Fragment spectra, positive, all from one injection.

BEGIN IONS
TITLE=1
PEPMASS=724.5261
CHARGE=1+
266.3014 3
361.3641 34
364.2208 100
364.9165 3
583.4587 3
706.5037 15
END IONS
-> Tentative composition C41H75NO7P+. This scan alone may not settle the call. Elutes at 19.9 min.

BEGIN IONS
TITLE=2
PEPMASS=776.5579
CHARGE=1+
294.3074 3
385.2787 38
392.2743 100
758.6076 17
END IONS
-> Tentative composition C45H79NO7P+. This scan alone may not settle the call. Elutes at 21.4 min.

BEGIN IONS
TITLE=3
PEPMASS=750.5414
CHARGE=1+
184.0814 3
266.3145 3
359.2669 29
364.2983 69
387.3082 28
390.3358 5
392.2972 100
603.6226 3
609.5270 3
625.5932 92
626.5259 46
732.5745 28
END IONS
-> Tentative composition C43H77NO7P+. Elutes at 20.7 min.

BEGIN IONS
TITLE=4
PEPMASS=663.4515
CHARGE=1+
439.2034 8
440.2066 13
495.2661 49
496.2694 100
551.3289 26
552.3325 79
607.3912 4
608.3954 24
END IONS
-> Likely Tris(2,4-di-tert-butylphenyl)phosphate, CC(C)(C)c1ccc(OP(=O)(Oc2ccc(C(C)(C)C)cc2C(C)(C)C)Oc2ccc(C(C)(C)C)cc2C(C)(C)C)c(C(C)(C)C)c1 (C42H63O4P, [M+H]+). Elutes at 21.2 min.

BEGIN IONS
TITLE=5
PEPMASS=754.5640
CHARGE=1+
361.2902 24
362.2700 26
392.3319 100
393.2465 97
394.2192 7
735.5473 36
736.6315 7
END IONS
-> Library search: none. Tentative formulas, best first: C39H80NO12+ (86% of fragment height). Elutes at 21.7 min.

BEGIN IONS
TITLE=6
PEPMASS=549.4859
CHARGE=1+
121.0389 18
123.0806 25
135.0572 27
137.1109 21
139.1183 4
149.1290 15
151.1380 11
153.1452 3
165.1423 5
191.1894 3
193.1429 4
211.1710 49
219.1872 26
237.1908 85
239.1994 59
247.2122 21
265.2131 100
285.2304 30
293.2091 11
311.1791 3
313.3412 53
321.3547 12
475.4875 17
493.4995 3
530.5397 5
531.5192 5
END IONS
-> Tentative composition C35H65O4+. Much of the strong signal is not assigned to this ion. Elutes at 21.9 min.

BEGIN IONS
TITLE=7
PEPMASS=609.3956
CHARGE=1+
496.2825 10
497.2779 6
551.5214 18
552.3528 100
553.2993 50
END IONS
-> C38H56O4P+; most likely C38H55O4P as [M+H]+. No structure assigned. The selected precursor is its M+2 isotope peak. Estimated probability 0.78. Elutes at 21.0 min.

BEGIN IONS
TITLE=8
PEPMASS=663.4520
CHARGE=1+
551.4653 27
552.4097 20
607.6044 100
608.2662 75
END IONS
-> Composition C42H64O4P+; not identified further. This scan alone may not settle the call. Much of the strong signal is not assigned to this ion. Elutes at 20.8 min.

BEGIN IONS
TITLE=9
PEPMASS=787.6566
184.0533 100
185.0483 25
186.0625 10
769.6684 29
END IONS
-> Tentative composition C45H90N2O6P+. The selected precursor is its M+2 isotope peak. Elutes at 22.0 min.

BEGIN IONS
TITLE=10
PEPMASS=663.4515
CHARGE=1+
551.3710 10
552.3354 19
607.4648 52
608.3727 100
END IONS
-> Composition C42H64O4P+; not identified further. This scan alone may not settle the call. Much of the strong signal is not assigned to this ion. Elutes at 21.2 min.

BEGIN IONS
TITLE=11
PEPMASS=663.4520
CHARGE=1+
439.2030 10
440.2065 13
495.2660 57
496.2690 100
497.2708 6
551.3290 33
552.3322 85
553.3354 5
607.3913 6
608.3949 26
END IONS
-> Likely Tris(2,4-di-tert-butylphenyl)phosphate, CC(C)(C)c1ccc(OP(=O)(Oc2ccc(C(C)(C)C)cc2C(C)(C)C)Oc2ccc(C(C)(C)C)cc2C(C)(C)C)c(C(C)(C)C)c1 (C42H63O4P, [M+H]+). Elutes at 20.8 min.

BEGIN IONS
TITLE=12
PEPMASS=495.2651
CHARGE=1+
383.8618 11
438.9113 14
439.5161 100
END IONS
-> Composition C30H40O4P+; not identified further. This scan alone may not settle the call. Much of the strong signal is not assigned to this ion. Elutes at 20.9 min.

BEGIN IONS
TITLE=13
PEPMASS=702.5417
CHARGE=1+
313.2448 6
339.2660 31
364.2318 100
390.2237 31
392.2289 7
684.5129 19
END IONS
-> Tentative composition C39H77NO7P+. This scan alone may not settle the call. Elutes at 21.5 min.

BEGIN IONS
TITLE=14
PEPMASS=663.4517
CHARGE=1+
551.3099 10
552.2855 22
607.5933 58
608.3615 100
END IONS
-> Composition C42H64O4P+; not identified further. This scan alone may not settle the call. Much of the strong signal is not assigned to this ion. Elutes at 21.0 min.

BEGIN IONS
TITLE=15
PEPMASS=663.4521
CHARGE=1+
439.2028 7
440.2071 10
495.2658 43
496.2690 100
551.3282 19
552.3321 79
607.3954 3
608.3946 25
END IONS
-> Likely Tris(2,4-di-tert-butylphenyl)phosphate, CC(C)(C)c1ccc(OP(=O)(Oc2ccc(C(C)(C)C)cc2C(C)(C)C)Oc2ccc(C(C)(C)C)cc2C(C)(C)C)c(C(C)(C)C)c1 (C42H63O4P, [M+H]+). Elutes at 21.3 min.

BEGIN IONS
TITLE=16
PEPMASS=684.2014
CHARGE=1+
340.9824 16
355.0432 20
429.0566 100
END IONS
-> Reads as siloxane background ion. This scan alone may not settle the call. Estimated probability 0.93. Elutes at 21.5 min.

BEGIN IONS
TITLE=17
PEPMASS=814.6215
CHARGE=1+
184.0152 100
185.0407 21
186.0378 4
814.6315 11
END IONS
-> A weak lead: PC 38:3, C46H86NO8P, [M+H]+. The selected precursor is its M+2 isotope peak. Estimated probability 0.50. Elutes at 21.6 min.

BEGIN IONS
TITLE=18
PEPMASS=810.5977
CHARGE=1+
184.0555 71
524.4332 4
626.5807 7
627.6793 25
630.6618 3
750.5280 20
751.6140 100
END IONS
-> Composition C46H85NO8P+; not identified further. This scan alone may not settle the call. Much of the strong signal is not assigned to this ion. Elutes at 20.6 min.

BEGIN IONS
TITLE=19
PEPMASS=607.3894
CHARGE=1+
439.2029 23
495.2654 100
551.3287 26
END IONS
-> C38H56O4P+; most likely C38H55O4P as [M+H]+. No structure assigned. Likely class: Organic phosphoric acids and derivatives. Estimated probability 0.88. Elutes at 21.0 min.
Possible structures for C38H55O4P [M+H]+ (probability): CC(C)(C)c1ccc(OP(=O)(Oc2ccc(C(C)(C)C)cc2C(C)(C)C)Oc2ccc(C(C)(C)C)cc2C(C)(C)C)cc1 (in silico) 0.16; (2-tert-butylphenyl) bis(2,4-ditert-butylphenyl) phosphate, CC(C)(C)c1ccc(OP(=O)(Oc2ccccc2C(C)(C)C)Oc2ccc(C(C)(C)C)cc2C(C)(C)C)c(C(C)(C)C)c1 0.04; something else 0.80
Peak formulas, by exact mass: 439.2029 C26H32O4P+ (loss of C12H24); 495.2654 C30H40O4P+ (loss of C8H16); 551.3287 C34H48O4P+ (loss of C4H8)

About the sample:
Species: Homo sapiens
Preparation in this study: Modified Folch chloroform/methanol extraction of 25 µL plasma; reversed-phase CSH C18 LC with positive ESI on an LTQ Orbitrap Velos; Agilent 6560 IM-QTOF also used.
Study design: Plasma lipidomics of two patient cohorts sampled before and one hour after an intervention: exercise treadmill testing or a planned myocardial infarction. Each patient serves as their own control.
Extract: modified Folch chloroform/methanol
Material: plasma
Method: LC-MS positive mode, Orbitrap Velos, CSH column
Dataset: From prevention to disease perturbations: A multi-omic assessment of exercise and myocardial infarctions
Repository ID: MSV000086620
